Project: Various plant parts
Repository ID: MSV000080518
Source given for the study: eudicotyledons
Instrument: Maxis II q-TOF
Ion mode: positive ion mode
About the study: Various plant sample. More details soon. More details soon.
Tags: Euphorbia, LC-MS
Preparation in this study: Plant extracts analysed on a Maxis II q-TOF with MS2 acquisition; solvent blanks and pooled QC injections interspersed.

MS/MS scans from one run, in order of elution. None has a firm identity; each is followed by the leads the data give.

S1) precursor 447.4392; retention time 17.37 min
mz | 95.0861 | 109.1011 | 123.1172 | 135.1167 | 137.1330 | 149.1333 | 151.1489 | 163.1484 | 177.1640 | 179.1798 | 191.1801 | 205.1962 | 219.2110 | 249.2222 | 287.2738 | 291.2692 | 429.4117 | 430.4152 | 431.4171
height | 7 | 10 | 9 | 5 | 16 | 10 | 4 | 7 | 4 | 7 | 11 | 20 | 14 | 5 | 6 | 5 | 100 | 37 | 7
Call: Best ion formula, uncertain: C30H56NO+. What was isolated is the M+1 isotope of that ion.

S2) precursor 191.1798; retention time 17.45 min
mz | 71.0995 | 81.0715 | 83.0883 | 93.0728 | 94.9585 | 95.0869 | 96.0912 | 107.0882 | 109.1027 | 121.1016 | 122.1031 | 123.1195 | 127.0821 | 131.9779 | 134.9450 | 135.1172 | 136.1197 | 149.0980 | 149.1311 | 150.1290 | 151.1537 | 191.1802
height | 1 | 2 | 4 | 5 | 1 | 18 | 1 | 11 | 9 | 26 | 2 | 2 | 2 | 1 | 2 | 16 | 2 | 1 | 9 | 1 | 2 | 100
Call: Best ion formula, uncertain: C14H23+. A better scan would help confirm this.

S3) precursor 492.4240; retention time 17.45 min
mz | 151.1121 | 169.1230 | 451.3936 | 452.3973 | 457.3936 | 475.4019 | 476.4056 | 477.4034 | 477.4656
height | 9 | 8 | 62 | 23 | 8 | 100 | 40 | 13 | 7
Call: Small ions: 169.1230 C10H17O2+, 151.1121 C10H15O+.

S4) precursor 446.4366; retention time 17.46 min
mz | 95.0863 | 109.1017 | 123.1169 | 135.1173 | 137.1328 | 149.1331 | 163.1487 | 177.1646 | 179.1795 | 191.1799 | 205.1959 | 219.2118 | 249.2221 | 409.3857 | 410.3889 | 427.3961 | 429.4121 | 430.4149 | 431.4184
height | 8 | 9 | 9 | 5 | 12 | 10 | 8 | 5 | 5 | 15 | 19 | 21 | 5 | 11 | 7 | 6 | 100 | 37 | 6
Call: Ion C30H56NO+, likely [M+NH4]+ of C30H52O; structure open.

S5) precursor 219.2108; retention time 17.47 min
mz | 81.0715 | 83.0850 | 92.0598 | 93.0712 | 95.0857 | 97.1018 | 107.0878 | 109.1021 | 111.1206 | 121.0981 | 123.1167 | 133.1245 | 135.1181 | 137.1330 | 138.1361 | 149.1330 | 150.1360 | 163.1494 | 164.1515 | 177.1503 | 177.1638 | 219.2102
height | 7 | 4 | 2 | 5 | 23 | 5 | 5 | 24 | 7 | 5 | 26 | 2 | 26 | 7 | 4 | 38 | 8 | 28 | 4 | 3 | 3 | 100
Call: Best ion formula, uncertain: C16H27+. A better scan would help confirm this.

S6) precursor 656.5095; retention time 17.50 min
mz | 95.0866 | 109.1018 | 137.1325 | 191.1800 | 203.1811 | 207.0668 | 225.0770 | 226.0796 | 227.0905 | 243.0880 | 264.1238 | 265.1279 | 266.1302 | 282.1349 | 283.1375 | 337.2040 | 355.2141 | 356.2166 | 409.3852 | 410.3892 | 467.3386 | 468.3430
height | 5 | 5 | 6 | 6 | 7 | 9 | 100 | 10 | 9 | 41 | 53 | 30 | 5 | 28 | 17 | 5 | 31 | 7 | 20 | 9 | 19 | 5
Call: Best ion formula, uncertain: C37H70NO8+. (p = 0.82).
Peaks:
  109.1018 C8H13+
  225.0770 C14H11NO2+•
  227.0905 C11H15O5+
  243.0880 C14H13NO3+•
  264.1238 C14H18NO4+
  265.1279 C11H21O7+
  283.1375 C11H23O8+
  355.2141 C22H29NO3+•
  467.3386 C27H47O6+

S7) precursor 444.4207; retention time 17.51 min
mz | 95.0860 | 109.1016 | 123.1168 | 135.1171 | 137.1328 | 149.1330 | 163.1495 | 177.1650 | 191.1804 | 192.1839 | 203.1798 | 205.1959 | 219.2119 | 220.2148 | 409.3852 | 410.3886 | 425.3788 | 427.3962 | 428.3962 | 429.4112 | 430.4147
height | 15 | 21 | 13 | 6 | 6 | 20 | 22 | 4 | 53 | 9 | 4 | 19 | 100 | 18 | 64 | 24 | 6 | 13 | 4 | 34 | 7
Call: The ion is C30H54NO+. A better scan would help confirm this.

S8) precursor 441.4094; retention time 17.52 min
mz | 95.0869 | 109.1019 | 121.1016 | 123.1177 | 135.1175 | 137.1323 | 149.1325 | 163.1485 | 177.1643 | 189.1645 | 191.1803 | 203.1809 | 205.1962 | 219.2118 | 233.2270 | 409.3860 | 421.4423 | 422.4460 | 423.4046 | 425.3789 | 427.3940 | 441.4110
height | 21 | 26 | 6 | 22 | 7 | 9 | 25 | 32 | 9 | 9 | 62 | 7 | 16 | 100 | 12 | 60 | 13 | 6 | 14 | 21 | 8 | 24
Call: Ion C31H53O+, likely [M+H]+ of C31H52O; structure open.

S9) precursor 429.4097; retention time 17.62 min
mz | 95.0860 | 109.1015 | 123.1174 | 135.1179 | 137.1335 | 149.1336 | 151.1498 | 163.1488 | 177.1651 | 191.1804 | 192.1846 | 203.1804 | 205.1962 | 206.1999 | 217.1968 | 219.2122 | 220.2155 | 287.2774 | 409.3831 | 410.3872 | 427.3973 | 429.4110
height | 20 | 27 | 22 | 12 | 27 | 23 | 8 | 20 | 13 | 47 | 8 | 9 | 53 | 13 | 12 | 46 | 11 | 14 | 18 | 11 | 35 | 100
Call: Best ion formula, uncertain: C30H53O+. A better scan would help confirm this.

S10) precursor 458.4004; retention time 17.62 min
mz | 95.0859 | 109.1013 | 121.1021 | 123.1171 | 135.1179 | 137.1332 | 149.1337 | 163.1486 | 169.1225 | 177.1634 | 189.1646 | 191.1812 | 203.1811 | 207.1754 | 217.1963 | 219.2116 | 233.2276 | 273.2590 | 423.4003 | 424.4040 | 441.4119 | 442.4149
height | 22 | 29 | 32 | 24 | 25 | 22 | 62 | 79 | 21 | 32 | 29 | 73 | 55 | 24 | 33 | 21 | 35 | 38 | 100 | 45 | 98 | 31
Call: Best ion formula, uncertain: C30H52NO2+.

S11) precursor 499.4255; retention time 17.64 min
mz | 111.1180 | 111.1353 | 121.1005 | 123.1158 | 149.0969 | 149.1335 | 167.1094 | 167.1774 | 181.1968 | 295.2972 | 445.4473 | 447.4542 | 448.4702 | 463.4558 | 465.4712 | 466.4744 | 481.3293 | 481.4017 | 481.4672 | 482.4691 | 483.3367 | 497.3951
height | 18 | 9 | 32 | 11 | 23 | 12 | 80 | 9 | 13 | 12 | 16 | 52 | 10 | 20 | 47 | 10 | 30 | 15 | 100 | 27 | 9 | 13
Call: Best ion formula, uncertain: C32H55N2O2+. Another ion of the same compound would help confirm this. Much of the strong signal is not assigned to this ion.

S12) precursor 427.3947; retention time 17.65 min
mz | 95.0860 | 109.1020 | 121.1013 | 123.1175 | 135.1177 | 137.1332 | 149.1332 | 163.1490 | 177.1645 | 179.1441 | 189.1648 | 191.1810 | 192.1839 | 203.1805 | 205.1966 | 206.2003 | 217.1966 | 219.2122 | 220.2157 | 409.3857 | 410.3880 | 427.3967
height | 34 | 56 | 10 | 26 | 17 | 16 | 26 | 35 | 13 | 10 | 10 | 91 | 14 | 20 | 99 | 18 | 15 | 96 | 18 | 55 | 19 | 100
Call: Small ions: 109.1020 C8H13+, 95.0860 C7H11+.

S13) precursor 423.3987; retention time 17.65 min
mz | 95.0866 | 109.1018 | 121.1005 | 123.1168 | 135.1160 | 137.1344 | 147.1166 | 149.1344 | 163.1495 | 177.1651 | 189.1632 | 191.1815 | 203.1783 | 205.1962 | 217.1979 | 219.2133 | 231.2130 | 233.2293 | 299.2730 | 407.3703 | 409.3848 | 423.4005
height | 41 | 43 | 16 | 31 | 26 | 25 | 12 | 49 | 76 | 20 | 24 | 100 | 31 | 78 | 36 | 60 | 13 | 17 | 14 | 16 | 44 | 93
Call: Best ion formula, uncertain: C31H51+. A better scan would help confirm this.

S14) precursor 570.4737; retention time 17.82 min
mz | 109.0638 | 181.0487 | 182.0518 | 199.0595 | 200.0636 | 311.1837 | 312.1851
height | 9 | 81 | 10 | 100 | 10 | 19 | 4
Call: Ion C33H64NO6+, likely [M+NH4]+ of C33H60O6; structure open. (p = 0.84).
Peaks:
  109.0638 C7H9O+
  181.0487 C9H9O4+
  199.0595 C9H11O5+
  311.1837 C17H27O5+
Ranked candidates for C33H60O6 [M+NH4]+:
  tris(2-ethylhexyl) cyclohexane-1,2,4-tricarboxylate, CCCCC(CC)COC(=O)C1CCC(C(=O)OCC(CC)CCCC)C(C(=O)OCC(CC)CCCC)C1: 16%
  tris(2-ethylhexyl) cyclohexane-1,2,3-tricarboxylate, CCCCC(CC)COC(=O)C1CCCC(C(=O)OCC(CC)CCCC)C1C(=O)OCC(CC)CCCC: 10%
  tris(2-ethylhexyl) cyclohexane-1,3,5-tricarboxylate, CCCCC(CC)COC(=O)C1CC(C(=O)OCC(CC)CCCC)CC(C(=O)OCC(CC)CCCC)C1: 7%
  trioctyl cyclohexane-1,3,5-tricarboxylate, CCCCCCCCOC(=O)C1CC(C(=O)OCCCCCCCC)CC(C(=O)OCCCCCCCC)C1: 5%
  tris(6-methylheptyl) cyclohexane-1,3,5-tricarboxylate, CC(C)CCCCCOC(=O)C1CC(C(=O)OCCCCCC(C)C)CC(C(=O)OCCCCCC(C)C)C1: 4%
  something else: 58%

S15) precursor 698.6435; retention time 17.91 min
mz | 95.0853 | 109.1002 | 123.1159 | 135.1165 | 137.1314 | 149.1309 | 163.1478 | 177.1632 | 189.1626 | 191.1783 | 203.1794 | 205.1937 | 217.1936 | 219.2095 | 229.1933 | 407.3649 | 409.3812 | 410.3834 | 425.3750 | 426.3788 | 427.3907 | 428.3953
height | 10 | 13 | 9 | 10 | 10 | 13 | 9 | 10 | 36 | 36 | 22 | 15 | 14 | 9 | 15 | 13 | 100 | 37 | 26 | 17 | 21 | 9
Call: Ion C46H84NO3+, likely [M+NH4]+ of C46H80O3; structure open. Class: Prenol lipids. (p = 0.85).
Peaks:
  95.0853 C7H11+
  109.1002 C8H13+
  177.1632 C13H21+
  189.1626 C14H21+
  203.1794 C15H23+
  205.1937 C15H25+
  217.1936 C16H25+
  219.2095 C16H27+
  409.3812 C30H49+
  425.3750 C30H49O+
  427.3907 C30H51O+
Ranked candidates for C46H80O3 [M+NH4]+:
  C=C(C)C1CCC2(C)CCC3(C)C(CCC4C5(C)C(OC(=O)CCCCCCCCCCCCCCC)CC(O)C(C)(C)C5CCC43C)C12: 8%
  C=C(C)C1CCC2(C)C(OC(=O)CCCCCCCCCCCCCCC)CC3(C)C(CCC4C5(C)CCC(O)C(C)(C)C5CCC43C)C12: 4%
  something else: 88%

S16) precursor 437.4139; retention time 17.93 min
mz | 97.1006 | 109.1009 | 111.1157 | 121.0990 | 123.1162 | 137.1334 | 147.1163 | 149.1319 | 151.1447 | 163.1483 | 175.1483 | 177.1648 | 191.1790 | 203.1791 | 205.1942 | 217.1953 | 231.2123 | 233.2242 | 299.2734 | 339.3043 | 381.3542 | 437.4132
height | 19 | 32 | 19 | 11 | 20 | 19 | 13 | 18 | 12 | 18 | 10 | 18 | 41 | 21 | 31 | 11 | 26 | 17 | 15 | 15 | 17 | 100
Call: Formula candidates: C32H53+ (score 0.52, explains 67%). Under C32H53+: assigned ions: 339.3043 C25H39+, 299.2734 C22H35+, 217.1953 C16H25+, 205.1942 C15H25+, 203.1791 C15H23+, 175.1483 C13H19+, 147.1163 C11H15+, 111.1157 C8H15+, 109.1009 C8H13+, 97.1006 C7H13+.

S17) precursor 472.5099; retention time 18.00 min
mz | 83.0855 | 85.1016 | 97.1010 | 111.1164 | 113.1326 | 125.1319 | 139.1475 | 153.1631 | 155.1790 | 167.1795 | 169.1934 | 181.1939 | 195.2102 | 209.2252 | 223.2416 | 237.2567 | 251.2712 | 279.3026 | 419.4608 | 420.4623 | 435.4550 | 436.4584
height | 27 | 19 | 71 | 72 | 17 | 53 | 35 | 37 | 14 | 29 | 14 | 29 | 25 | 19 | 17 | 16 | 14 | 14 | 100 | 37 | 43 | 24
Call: Small ions: 167.1795 C12H23+, 155.1790 C11H23+, 153.1631 C11H21+, 139.1475 C10H19+, 125.1319 C9H17+, 113.1326 C8H17+, 111.1164 C8H15+, 97.1010 C7H13+, 85.1016 C6H13+, 83.0855 C6H11+.

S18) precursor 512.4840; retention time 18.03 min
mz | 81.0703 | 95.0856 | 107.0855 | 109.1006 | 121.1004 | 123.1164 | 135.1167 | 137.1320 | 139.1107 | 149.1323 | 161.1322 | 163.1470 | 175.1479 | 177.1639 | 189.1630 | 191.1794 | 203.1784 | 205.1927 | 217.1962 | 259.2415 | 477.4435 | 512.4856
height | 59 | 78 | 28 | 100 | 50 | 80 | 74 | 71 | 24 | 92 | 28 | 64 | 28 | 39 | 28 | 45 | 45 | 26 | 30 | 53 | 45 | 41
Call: Ion C35H62NO+, likely [M+NH4]+ of C35H58O; structure open. (p = 0.83).
Peaks:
  81.0703 C6H9+
  95.0856 C7H11+
  107.0855 C8H11+
  109.1006 C8H13+
  139.1107 C9H15O+
  161.1322 C12H17+
  175.1479 C13H19+
  177.1639 C13H21+
  189.1630 C14H21+
  203.1784 C15H23+
  259.2415 C19H31+
  477.4435 C35H57+ (H2O + NH3 lost)
  512.4856 precursor

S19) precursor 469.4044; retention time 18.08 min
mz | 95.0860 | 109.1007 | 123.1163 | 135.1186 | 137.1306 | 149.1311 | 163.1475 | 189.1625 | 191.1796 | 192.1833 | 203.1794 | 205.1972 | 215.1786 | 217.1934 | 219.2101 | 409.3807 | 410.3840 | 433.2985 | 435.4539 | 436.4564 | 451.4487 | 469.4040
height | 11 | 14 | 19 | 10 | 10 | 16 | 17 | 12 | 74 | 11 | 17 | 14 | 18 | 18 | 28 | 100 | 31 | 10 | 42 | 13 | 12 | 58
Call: Ion C32H53O2+, likely [M+H]+ of C32H52O2; structure open. Class: Prenol lipids. (p = 0.72).
Peaks:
  95.0860 C7H11+
  109.1007 C8H13+
  189.1625 C14H21+
  203.1794 C15H23+
  215.1786 C16H23+
  219.2101 C16H27+
  409.3807 C30H49+ (C2H4O2 lost)
  469.4040 precursor
Ranked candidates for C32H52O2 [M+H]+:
  beta-amyrin acetate, CC(=O)OC1CCC2(C)C(CCC3(C)C2CC=C2C4CC(C)(C)CCC4(C)CCC23C)C1(C)C: 7%
  CC(=O)OC1CCC2(C)C(CCC3(C)C2CC=C2C4C(C)C(C)CCC4(C)CCC23C)C1(C)C: 7%
  something else: 86%

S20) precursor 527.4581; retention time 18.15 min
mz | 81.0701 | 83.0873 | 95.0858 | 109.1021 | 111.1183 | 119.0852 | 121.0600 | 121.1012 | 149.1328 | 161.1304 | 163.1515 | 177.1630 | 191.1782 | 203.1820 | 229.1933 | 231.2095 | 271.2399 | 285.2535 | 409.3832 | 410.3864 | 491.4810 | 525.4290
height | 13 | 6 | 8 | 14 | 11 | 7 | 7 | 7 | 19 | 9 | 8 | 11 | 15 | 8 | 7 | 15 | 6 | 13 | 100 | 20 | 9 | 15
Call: Best ion formula, uncertain: C34H59N2O2+. Another ion of the same compound would help confirm this. (p = 0.81).
Peaks:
  81.0701 C6H9+
  95.0858 C7H11+
  119.0852 C9H11+
  177.1630 C13H21+
  231.2095 C17H27+
  285.2535 C16H33N2O2+
  409.3832 C30H49+

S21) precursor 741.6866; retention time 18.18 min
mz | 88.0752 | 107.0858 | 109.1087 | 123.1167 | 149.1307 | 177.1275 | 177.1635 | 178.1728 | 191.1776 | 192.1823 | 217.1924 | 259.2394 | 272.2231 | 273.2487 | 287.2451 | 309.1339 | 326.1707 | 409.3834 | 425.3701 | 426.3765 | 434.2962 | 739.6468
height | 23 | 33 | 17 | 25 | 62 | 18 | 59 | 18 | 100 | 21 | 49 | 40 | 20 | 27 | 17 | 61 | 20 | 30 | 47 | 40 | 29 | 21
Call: Small ions: 107.0858 C8H11+, 88.0752 C4H10NO+.

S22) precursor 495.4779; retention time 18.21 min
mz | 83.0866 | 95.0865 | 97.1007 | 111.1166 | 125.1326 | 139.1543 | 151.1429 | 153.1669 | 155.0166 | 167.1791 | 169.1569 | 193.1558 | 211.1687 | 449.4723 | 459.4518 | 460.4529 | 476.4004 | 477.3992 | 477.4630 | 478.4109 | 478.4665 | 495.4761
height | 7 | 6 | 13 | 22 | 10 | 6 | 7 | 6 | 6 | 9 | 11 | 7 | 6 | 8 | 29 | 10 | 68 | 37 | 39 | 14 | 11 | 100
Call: Best ion formula, uncertain: C32H63O3+.
